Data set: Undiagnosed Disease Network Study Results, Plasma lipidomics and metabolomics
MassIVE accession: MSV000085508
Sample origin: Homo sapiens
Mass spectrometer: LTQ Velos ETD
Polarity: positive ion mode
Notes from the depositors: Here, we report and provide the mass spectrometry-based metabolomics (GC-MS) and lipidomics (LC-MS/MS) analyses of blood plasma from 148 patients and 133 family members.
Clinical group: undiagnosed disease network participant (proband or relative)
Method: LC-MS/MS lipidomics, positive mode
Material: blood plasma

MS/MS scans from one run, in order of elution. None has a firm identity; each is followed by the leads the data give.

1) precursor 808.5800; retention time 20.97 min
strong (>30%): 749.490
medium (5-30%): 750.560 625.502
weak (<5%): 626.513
Ion formula probably C44H84NNaO8P+. This scan alone may not settle the call.

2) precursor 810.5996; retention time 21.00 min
strong (>30%): 751.566 [C44H80O7P+] 750.582 184.075 [C12H10NO+]
medium (5-30%): 749.679 627.577 626.589 [C42H76NO2+]
weak (<5%): 792.767 625.585 185.118
The ion is C46H85NO8P+. Class: Glycerophospholipids. This scan alone may not settle the call. (p = 0.95)

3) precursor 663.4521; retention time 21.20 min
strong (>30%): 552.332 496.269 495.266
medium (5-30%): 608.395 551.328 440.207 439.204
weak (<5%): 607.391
Likely Tris(2,4-di-tert-butylphenyl)phosphate, CC(C)(C)c1ccc(OP(=O)(Oc2ccc(C(C)(C)C)cc2C(C)(C)C)Oc2ccc(C(C)(C)C)cc2C(C)(C)C)c(C(C)(C)C)c1 (C42H63O4P, [M+H]+).

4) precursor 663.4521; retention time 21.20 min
strong (>30%): 608.436 [C39H61O3P+•]
medium (5-30%): 607.611 552.379
weak (<5%): 551.388
Likely Tris(2,4-di-tert-butylphenyl)phosphate, CC(C)(C)c1ccc(OP(=O)(Oc2ccc(C(C)(C)C)cc2C(C)(C)C)Oc2ccc(C(C)(C)C)cc2C(C)(C)C)c(C(C)(C)C)c1 (C42H63O4P, [M+H]+). Class: Organic phosphoric acids and derivatives. This scan alone may not settle the call. (p = 0.77).
Ranked candidates for C42H63O4P [M+H]+: Tris(2,4-di-tert-butylphenyl)phosphate, CC(C)(C)c1ccc(OP(=O)(Oc2ccc(C(C)(C)C)cc2C(C)(C)C)Oc2ccc(C(C)(C)C)cc2C(C)(C)C)c(C(C)(C)C)c1: 0.77; not listed: 0.23

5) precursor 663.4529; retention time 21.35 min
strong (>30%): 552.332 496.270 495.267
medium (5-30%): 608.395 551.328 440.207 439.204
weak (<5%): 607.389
Likely Tris(2,4-di-tert-butylphenyl)phosphate, CC(C)(C)c1ccc(OP(=O)(Oc2ccc(C(C)(C)C)cc2C(C)(C)C)Oc2ccc(C(C)(C)C)cc2C(C)(C)C)c(C(C)(C)C)c1 (C42H63O4P, [M+H]+).

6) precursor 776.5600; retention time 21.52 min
strong (>30%): 392.237 [C29H30N+] 385.223
medium (5-30%): 758.530 651.506 184.005
weak (<5%): 652.512 635.510 294.238
Ion formula probably C45H79NO7P+. Class: Glycerophospholipids. This scan alone may not settle the call. (p = 0.79)

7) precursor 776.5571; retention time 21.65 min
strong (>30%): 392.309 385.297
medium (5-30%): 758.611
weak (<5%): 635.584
The ion is C45H79NO7P+. This scan alone may not settle the call.

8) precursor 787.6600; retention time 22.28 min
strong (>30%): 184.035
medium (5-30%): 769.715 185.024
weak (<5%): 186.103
Ion formula probably C45H90N2O6P+. The selected precursor is its M+2 isotope peak.

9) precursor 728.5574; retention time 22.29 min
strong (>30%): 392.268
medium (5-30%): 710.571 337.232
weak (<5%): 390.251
The ion is C41H79NO7P+. Class: Glycerophospholipids. This scan alone may not settle the call. (p = 0.94)

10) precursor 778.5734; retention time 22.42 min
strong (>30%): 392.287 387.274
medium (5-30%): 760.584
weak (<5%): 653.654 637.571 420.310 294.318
Ion formula probably C45H81NO7P+. This scan alone may not settle the call.

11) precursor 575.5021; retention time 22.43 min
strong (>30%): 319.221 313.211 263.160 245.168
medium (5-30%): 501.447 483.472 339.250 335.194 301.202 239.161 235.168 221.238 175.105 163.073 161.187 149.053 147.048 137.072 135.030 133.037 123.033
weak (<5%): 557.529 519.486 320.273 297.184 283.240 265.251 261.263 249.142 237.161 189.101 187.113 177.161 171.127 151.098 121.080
The ion is C37H67O4+. This scan alone may not settle the call. Much of the strong signal is not assigned to this ion.

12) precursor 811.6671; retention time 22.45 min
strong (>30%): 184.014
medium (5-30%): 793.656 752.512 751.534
Ion formula probably C47H92N2O6P+. This scan alone may not settle the call.

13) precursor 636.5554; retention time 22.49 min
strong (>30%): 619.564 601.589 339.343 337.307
Reads as inorganic or metal-containing ion. (p = 0.80)

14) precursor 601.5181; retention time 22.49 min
strong (>30%): 601.519 [precursor]
medium (5-30%): 545.493 [C36H65O3+] 527.483 [C36H63O2+] 265.253 [C18H33O+] 263.237 [C18H31O+] 149.133 [C11H17+] 137.133 [C10H17+] 135.117 [C10H15+] 123.117 [C9H15+] 121.101 [C9H13+] 109.101 [C8H13+] 97.101 [C7H13+] 95.085 [C7H11+]
weak (<5%): 583.510 [C39H67O3+] 509.473 [C36H61O+] 339.289 [C21H39O3+] 247.242 [C18H31+] 245.227 [C18H29+] 189.164 [C14H21+] 177.164 [C13H21+] 175.148 [C13H19+] 165.164 [C12H21+] 163.148 [C12H19+] 161.133 [C12H17+] 153.128 [C10H17O+] 151.148 [C11H19+] 147.117 [C11H15+] 139.112 [C9H15O+] 133.101 [C10H13+] 119.086 [C9H11+] 111.117 [C8H15+] 111.080 [C7H11O+] 107.086 [C8H11+] 105.070 [C8H9+] 93.070 [C7H9+] 91.054 [C7H7+]
Ion formula probably C39H69O4+. (p = 0.85)

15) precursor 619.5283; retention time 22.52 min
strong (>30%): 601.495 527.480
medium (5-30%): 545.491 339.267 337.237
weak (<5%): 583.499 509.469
The ion is C39H71O5+. This scan alone may not settle the call. Much of the strong signal is not assigned to this ion.

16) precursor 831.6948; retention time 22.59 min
strong (>30%): 184.073 [C5H15NO4P+]
weak (<5%): 125.000 [C2H6O4P+]
Likely formula C47H95N2O7P ([M+H]+, ion C47H96N2O7P+). (p = 0.83)
